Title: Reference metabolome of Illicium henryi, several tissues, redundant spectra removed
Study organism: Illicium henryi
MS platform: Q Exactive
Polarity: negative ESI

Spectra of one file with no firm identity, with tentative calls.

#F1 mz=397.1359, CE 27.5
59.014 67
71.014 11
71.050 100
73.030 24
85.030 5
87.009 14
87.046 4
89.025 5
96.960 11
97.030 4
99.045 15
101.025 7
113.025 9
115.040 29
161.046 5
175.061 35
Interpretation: Ion formula probably C15H25O12-.
Peaks:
  59.014 C2H3O2-
  71.014 C3H3O2-
  71.050 C4H7O-
  73.030 C3H5O2-
  85.030 C4H5O2-
  87.009 C3H3O3-
  87.046 C4H7O2-
  89.025 C3H5O3-
  97.030 C5H5O2-
  99.045 C5H7O2-
  101.025 C4H5O3-
  113.025 C5H5O3-
  115.040 C5H7O3-
  161.046 C6H9O5-
  175.061 C7H11O5-

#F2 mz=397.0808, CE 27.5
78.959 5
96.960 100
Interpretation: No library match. Formula candidates: C14H21O11S-, score 0.43.

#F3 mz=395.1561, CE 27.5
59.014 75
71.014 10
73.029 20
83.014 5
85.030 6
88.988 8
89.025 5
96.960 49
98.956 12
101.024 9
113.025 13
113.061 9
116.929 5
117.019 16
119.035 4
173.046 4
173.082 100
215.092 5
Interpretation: Ion formula probably C16H27O11-.
Structure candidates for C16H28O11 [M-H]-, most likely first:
  C=CCCC1(O)C(O)C(CO)OC(OC2(CO)OC(CO)C(O)C2O)C1O: 0.08
  CC=CCOC1OC(CO)C(OC2OC(CO)C(O)C(O)C2O)C(O)C1O: 0.04
  C=CCOC1C(O)C(O)C(OC2OC(CO)C(O)C(O)C2O)C(O)C1OC: 0.04
  none of these: 0.84
Peaks:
  59.014 C2H3O2-
  71.014 C3H3O2-
  73.029 C3H5O2-
  83.014 C4H3O2-
  85.030 C4H5O2-
  88.988 C2HO4-
  89.025 C3H5O3-
  101.024 C4H5O3-
  113.025 C5H5O3-
  113.061 C6H9O2-
  117.019 C4H5O4-
  173.046 C7H9O5-
  173.082 C8H13O4-
  215.092 C10H15O5-

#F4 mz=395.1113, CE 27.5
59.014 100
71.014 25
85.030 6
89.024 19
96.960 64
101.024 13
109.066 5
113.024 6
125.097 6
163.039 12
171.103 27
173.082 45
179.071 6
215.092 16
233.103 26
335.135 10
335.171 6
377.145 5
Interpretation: Ion formula probably C16H24ClO9-.
Peaks:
  59.014 C2H3O2-
  71.014 C3H3O2-
  85.030 C4H5O2-
  89.024 C3H5O3-
  101.024 C4H5O3-
  109.066 C7H9O-
  113.024 C5H5O3-
  125.097 C8H13O-
  163.039 C9H7O3-
  171.103 C9H15O3-
  173.082 C8H13O4-
  179.071 C10H11O3-
  215.092 C10H15O5-
  233.103 C10H17O6-
  335.135 C14H23O9- loss of C2HCl

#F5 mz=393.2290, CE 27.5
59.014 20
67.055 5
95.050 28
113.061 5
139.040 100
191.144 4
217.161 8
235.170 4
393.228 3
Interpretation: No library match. Formula candidates: C22H33O6-, score 0.75. Top candidate: [M-H]- of C22H34O6. Under C22H33O6-: main product ions: 217.161 C15H21O-, 139.040 C7H7O3-, 113.061 C6H9O2-, 95.050 C6H7O-, 67.055 C5H7-, 59.014 C2H3O2-.

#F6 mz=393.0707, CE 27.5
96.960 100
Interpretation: Likely inorganic or metal-containing ion.

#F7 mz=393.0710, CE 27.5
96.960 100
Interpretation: Likely inorganic or metal-containing ion.

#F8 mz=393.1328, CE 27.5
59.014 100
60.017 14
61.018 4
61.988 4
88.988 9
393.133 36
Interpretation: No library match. Formula candidates: C15H25N2O8S-, score 0.19. Low-mass fragments fit 59.014 C2H3O2-.

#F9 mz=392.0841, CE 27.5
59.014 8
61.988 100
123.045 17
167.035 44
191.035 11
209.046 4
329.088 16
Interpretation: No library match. Formula candidates: C14H18NO12-, score 0.68; C15H22NO7S2-, score 0.26. Under C14H18NO12-: main product ions: 209.046 C10H9O5-, 191.035 C10H7O4-, 167.035 C8H7O4-, 123.045 C7H7O2-, 59.014 C2H3O2-.

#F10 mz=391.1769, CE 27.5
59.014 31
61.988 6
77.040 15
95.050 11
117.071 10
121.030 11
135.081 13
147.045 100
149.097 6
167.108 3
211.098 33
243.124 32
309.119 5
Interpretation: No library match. Formula candidates: C21H27O7-, score 0.63. Top candidate: [M-H]- of C21H28O7. Under C21H27O7-: assigned ions: 243.124 C12H19O5-, 211.098 C11H15O4-, 149.097 C10H13O-, 147.045 C9H7O2-, 135.081 C9H11O-, 121.030 C7H5O2-, 117.071 C9H9-, 95.050 C6H7O-, 77.040 C6H5-, 59.014 C2H3O2-.

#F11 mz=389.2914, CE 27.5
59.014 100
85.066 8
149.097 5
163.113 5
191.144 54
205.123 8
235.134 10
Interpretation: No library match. Formula candidates: C21H41O6-, score 0.81; C22H37N4O2-, score 0.10. Top candidate: [M-H]- of C21H42O6. Under C21H41O6-: main product ions: 205.123 C13H17O2-, 191.144 C13H19O-, 163.113 C11H15O-, 149.097 C10H13O-, 85.066 C5H9O-, 59.014 C2H3O2-.

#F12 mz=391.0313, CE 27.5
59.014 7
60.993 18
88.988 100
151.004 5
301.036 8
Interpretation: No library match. Formula candidates: C17H11O11-, score 0.70; C18H15O6S2-, score 0.17. Top candidate: [M-H]- of C17H12O11. Under C17H11O11-: fragment formulas: 301.036 C15H9O7-, 88.988 C2HO4-, 60.993 CHO3-, 59.014 C2H3O2-.

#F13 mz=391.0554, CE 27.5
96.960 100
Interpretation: Ion formula probably C11H19O13S-.
Structure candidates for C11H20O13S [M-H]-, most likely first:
  O=S(=O)(O)OC1OCC(OC2OC(CO)C(O)C(O)C2O)C(O)C1O: 0.15
  none of these: 0.85
Peaks:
  96.960 HO4S-

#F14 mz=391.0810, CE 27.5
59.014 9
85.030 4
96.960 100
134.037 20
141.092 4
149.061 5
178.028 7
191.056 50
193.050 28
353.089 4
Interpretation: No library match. Formula candidates: C14H19N2O9S-, score 0.12. Low-mass fragments fit 59.014 C2H3O2-.

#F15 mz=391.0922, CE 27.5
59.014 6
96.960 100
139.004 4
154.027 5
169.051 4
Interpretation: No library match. Formula candidates: C13H19N4O8S-, score 0.10. Low-mass fragments fit 59.014 C2H3O2-.

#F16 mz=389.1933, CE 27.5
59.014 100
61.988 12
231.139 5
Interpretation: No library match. Formula candidates: C17H29N2O8-, score 0.70; C18H33N2O3S2-, score 0.12. Under C17H29N2O8-: fragments: 231.139 C15H19O2-, 59.014 C2H3O2-.

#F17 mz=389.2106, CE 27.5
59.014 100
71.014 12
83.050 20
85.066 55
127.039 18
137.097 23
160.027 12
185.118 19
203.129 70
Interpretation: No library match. No confident formula. Low-mass fragments fit 137.097 C9H13O-, 85.066 C5H9O-, 83.050 C5H7O-, 71.014 C3H3O2-, 59.014 C2H3O2-.

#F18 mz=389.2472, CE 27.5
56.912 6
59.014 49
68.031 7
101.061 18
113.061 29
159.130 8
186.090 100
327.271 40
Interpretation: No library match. No confident formula. Low-mass fragments fit 113.061 C6H9O2-, 101.061 C5H9O2-, 59.014 C2H3O2-.

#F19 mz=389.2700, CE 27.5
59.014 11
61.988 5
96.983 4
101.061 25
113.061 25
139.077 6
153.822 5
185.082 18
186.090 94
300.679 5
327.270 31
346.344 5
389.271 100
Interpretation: Ion formula probably C24H37O4-.
Peaks:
  59.014 C2H3O2-
  101.061 C5H9O2-
  113.061 C6H9O2-
  139.077 C8H11O2-
  185.082 C9H13O4-
  327.270 C23H35O- loss of CH2O3
  389.271 precursor

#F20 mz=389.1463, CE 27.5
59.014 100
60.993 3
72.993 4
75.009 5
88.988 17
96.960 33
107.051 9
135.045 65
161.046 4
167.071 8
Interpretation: C17H25O10-; most likely C15H22O8 as [M+CH3COO]-. No structure assigned.
Structure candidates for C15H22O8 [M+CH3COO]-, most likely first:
  COC(CO)c1ccc(OC2OC(CO)C(O)C(O)C2O)cc1 (in silico): 0.11
  none of these: 0.89
Peaks:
  59.014 C2H3O2-
  72.993 C2HO3-
  75.009 C2H3O3-
  88.988 C2HO4-
  107.051 C7H7O-
  135.045 C8H7O2-
  167.071 C9H11O3-

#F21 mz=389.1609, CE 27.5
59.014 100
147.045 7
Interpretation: Ion formula probably C21H25O7-.
Peaks:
  59.014 C2H3O2-
  147.045 C9H7O2-

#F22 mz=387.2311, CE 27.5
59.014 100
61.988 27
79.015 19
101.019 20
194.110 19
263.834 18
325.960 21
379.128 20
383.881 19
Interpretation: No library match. Formula candidates: C19H35N2O4S-, score 0.12. Low-mass fragments fit 59.014 C2H3O2-.

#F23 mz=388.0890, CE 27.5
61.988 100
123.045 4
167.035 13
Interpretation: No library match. Formula candidates: C15H18NO11-, score 0.83; C16H22NO6S2-, score 0.15.

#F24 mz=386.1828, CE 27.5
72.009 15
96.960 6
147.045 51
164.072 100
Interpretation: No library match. Formula candidates: C18H28NO8-, score 0.64. Under C18H28NO8-: peaks explained: 164.072 C9H10NO2-, 147.045 C9H7O2-, 72.009 C2H2NO2-.

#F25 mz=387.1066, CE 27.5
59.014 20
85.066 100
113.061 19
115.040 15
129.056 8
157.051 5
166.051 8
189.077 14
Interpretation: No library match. No confident formula. Low-mass fragments fit 157.051 C7H9O4-, 129.056 C6H9O3-, 115.040 C5H7O3-, 113.061 C6H9O2-, 85.066 C5H9O-, 59.014 C2H3O2-.
